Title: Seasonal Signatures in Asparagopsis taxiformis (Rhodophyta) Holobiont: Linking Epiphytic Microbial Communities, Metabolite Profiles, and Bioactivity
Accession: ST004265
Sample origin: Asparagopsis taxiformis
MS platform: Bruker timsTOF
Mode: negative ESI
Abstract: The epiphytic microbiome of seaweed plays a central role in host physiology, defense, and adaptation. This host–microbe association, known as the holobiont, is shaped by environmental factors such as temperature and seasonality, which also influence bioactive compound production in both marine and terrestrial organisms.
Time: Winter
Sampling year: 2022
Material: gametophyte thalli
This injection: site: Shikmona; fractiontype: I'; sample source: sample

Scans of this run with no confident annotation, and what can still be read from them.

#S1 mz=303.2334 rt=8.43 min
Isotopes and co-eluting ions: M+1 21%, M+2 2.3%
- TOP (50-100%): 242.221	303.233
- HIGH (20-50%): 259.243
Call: Ion formula C20H31O2-; adduct and structure open. This scan alone may not settle the call.

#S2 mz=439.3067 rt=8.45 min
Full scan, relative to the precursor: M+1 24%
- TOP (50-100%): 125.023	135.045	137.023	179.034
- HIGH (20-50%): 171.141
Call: Best ion formula, uncertain: C25H43O6-. This scan alone may not settle the call.

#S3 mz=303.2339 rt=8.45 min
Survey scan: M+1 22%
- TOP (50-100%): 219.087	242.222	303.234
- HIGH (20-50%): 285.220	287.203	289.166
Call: Best ion formula, uncertain: C20H31O2-. Much of the strong signal is not assigned to this ion.

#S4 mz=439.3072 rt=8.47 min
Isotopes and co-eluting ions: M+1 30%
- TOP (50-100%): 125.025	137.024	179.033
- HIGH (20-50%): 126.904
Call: Ion C25H43O6-, likely [M-H]- of C25H44O6; structure open. This scan alone may not settle the call. Confidence 0.84.
Peak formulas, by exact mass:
- 125.025 = C6H5O3-
- 137.024 = C7H5O3-

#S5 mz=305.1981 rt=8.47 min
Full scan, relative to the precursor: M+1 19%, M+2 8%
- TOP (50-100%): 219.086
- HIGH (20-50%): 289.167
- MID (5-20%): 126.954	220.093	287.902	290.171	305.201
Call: Best ion formula, uncertain: C15H29O6-. This scan alone may not settle the call.

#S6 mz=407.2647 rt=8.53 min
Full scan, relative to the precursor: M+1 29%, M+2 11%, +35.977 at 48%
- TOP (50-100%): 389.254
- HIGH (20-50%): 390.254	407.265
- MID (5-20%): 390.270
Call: Best ion formula, uncertain: C24H39O3S-. This scan alone may not settle the call.

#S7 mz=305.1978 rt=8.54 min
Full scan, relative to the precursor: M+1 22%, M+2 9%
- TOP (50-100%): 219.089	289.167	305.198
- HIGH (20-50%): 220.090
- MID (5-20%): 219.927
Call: Best ion formula, uncertain: C15H29O6-. This scan alone may not settle the call.

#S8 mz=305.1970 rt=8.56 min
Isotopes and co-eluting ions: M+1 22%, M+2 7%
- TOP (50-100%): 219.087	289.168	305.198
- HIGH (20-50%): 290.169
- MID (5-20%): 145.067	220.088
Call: Best ion formula, uncertain: C15H29O6-. This scan alone may not settle the call.

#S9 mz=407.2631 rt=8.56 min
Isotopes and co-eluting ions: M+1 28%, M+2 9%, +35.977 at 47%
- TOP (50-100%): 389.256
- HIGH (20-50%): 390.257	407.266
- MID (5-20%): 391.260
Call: Best ion formula, uncertain: C24H39O3S-. This scan alone may not settle the call.

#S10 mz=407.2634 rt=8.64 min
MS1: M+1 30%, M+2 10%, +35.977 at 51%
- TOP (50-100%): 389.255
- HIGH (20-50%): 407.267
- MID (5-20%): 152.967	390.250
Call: Best ion formula, uncertain: C20H39O8-. This scan alone may not settle the call. Confidence 0.79.
Peak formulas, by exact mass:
- 152.967 = C2HO8-
- 389.255 = C20H37O7- (H2O lost)
- 407.267 = C20H39O8- precursor

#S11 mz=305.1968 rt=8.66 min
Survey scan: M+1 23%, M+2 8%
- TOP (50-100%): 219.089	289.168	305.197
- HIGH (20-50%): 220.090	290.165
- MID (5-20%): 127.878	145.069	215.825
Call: Best ion formula, uncertain: C15H29O6-. This scan alone may not settle the call.

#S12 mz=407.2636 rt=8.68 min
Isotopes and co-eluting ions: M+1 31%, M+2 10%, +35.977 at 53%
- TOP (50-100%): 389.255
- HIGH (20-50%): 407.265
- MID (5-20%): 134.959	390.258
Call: Best ion formula, uncertain: C20H39O8-. Confidence 0.81.
Peak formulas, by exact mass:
- 389.255 = C20H37O7- (H2O lost)
- 407.265 = C20H39O8- precursor

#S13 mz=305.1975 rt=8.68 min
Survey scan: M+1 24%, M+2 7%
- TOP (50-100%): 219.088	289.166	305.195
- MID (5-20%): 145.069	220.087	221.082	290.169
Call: Ranked ion formulas (unconfirmed): C15H29O6- (score 0.35, explains 24%).

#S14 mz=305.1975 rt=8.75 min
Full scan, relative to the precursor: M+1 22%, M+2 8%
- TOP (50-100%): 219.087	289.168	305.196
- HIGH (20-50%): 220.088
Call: Best ion formula, uncertain: C15H29O6-. This scan alone may not settle the call. Confidence 0.79.
Peak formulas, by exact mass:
- 219.087 = C9H15O6- (C6H14 lost)
- 305.196 = C15H29O6- precursor

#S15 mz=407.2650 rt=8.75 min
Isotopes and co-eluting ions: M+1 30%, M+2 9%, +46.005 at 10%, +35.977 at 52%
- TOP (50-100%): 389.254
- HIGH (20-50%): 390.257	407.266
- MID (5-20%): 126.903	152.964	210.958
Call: Best ion formula, uncertain: C20H39O8-. This scan alone may not settle the call. Confidence 0.82.
Peak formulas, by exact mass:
- 389.254 = C20H37O7- (H2O lost)
- 407.266 = C20H39O8- precursor

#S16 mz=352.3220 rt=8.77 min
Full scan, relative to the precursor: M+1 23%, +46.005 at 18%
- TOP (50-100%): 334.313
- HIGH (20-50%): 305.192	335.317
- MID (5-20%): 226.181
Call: Ion C22H42NO2-, likely [M-H]- of C22H43NO2; structure open.

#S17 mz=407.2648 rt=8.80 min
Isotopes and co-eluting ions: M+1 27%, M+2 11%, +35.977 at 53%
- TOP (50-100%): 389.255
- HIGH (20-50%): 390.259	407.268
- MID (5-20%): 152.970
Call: Best ion formula, uncertain: C20H39O8-. This scan alone may not settle the call. Confidence 0.82.
Peak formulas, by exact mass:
- 389.255 = C20H37O7- (H2O lost)
- 407.268 = C20H39O8- precursor

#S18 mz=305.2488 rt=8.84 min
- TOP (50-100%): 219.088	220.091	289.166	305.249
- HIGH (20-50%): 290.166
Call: Best ion formula, uncertain: C20H33O2-. This scan alone may not settle the call. Much of the strong signal is not assigned to this ion. The spectrum may be mixed.

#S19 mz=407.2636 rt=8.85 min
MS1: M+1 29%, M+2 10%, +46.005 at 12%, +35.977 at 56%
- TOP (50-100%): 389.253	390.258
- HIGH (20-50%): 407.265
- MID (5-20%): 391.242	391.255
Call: Best ion formula, uncertain: C20H39O8-. This scan alone may not settle the call. Confidence 0.79.
Peak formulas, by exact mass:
- 389.253 = C20H37O7- (H2O lost)
- 407.265 = C20H39O8- precursor

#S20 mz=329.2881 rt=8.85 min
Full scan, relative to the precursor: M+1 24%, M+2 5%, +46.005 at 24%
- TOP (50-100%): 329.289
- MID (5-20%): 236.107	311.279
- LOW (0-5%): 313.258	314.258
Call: Best ion formula, uncertain: C20H41OS-. This scan alone may not settle the call. Confidence 0.77.
Peak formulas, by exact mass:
- 311.279 = C20H39S- (H2O lost)
- 313.258 = C19H37OS- (CH4 lost)
- 329.289 = C20H41OS- precursor

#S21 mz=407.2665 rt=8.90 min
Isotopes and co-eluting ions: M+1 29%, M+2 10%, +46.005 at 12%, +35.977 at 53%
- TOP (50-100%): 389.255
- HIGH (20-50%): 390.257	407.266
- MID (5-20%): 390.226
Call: Best ion formula, uncertain: C20H39O8-. This scan alone may not settle the call. Confidence 0.79.
Peak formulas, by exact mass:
- 389.255 = C20H37O7- (H2O lost)
- 407.266 = C20H39O8- precursor

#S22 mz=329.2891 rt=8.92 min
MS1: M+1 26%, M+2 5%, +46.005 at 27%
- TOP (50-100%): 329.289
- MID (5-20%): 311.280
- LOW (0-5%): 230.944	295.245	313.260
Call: Best ion formula, uncertain: C20H41OS-. This scan alone may not settle the call.

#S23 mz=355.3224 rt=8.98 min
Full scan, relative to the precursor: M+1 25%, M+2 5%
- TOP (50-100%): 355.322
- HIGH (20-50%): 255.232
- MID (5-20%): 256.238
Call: Ion formula C22H43O3-; adduct and structure open. This scan alone may not settle the call.

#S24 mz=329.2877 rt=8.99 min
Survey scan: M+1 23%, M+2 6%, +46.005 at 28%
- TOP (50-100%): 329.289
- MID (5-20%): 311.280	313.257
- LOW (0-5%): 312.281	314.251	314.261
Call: Best ion formula, uncertain: C20H41OS-. This scan alone may not settle the call.

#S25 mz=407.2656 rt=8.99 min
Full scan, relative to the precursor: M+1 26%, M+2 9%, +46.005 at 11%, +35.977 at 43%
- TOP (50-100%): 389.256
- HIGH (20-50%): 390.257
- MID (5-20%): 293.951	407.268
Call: Ion formula C20H39O8-; adduct and structure open. This scan alone may not settle the call. Confidence 0.91.
Peak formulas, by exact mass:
- 389.256 = C20H37O7- (H2O lost)
- 407.268 = C20H39O8- precursor

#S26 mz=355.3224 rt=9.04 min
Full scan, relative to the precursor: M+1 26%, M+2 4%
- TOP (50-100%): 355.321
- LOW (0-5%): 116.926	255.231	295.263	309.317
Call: Best ion formula, uncertain: C22H43O3-. This scan alone may not settle the call.

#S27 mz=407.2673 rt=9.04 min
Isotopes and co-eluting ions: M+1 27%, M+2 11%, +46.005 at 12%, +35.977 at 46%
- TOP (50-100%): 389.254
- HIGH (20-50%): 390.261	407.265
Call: Ion formula C20H39O8-; adduct and structure open. This scan alone may not settle the call. Confidence 0.91.
Peak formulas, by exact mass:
- 389.254 = C20H37O7- (H2O lost)
- 407.265 = C20H39O8- precursor

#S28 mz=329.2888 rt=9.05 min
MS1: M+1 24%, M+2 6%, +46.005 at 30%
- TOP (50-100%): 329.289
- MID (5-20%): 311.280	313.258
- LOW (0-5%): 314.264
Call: Best ion formula, uncertain: C20H41OS-. This scan alone may not settle the call.

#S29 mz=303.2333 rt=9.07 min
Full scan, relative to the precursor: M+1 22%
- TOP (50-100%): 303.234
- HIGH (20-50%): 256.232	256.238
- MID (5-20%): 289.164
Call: Best ion formula, uncertain: C20H31O2-. This scan alone may not settle the call.

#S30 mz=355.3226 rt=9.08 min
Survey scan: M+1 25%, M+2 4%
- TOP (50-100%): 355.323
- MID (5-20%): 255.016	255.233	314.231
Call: Best ion formula, uncertain: C22H43O3-.
